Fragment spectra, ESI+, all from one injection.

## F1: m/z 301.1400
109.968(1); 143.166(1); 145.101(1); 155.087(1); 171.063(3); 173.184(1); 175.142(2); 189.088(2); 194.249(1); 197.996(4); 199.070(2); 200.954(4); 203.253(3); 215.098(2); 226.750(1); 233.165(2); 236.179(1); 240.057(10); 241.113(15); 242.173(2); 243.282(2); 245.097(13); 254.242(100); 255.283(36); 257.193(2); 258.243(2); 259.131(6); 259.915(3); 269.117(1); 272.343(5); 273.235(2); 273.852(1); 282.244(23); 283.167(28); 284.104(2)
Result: Composition C16H22NaO4+; not identified further. A better scan would help confirm this. Elutes at 7.2 min.

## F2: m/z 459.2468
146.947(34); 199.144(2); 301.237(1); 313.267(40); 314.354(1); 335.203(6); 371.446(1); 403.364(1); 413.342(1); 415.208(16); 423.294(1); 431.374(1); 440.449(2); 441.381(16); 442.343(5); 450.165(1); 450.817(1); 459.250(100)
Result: Tentative composition C21H41NaO7P+. A better scan would help confirm this. Elutes at 7.5 min.

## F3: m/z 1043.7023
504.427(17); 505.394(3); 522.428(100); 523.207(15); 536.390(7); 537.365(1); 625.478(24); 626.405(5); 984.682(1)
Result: Composition C52H105N2O14P2+; not identified further. A better scan would help confirm this. Some main peaks are unassigned, so the spectrum may be mixed. Elutes at 7.7 min.

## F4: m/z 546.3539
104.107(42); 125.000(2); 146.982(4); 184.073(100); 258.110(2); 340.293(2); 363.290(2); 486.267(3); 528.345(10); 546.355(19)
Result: Probably LPC 20:3, C28H52NO7P, as [M+H]+. Elutes at 7.3 min.
Assigned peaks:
  m/z 104.107 C5H14NO+
  m/z 184.073 C5H15NO4P+
  m/z 528.345 C28H51NO6P+ (H2O lost)
  m/z 546.355 precursor

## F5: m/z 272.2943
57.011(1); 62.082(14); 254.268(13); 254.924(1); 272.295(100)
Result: Tentative composition C17H38NO+. A better scan would help confirm this. Elutes at 7.5 min.

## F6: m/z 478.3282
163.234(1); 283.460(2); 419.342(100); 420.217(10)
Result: Composition C24H49NO6P+; not identified further. A better scan would help confirm this. Elutes at 7.4 min.

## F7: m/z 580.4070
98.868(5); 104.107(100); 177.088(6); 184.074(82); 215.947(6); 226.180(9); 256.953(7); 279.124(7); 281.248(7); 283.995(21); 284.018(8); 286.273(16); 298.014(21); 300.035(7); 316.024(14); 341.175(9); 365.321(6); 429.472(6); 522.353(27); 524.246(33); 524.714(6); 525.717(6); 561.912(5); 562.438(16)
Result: Tentative composition C28H59N3O7P+. A better scan would help confirm this. Elutes at 7.6 min.
Assigned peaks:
  m/z 104.107 C5H14NO+
  m/z 184.074 C5H15NO4P+
  m/z 226.180 C13H24NO2+
  m/z 281.248 C18H33O2+
  m/z 286.273 C17H36NO2+
  m/z 365.321 C27H41+
  m/z 522.353 C26H53NO7P+ (C2H6N2 lost)

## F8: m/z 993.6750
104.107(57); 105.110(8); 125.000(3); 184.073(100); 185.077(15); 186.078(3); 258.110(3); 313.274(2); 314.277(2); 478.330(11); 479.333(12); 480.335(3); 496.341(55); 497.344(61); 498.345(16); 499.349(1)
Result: Tentative composition C48H101N2O14P2+. What was isolated is the M+2 isotope of that ion. Elutes at 7.4 min.

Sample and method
Sample origin: Homo sapiens
Run details: method: LC-MS positive mode, Orbitrap Velos, CSH column; material: plasma; extract: modified Folch chloroform/methanol
Dataset: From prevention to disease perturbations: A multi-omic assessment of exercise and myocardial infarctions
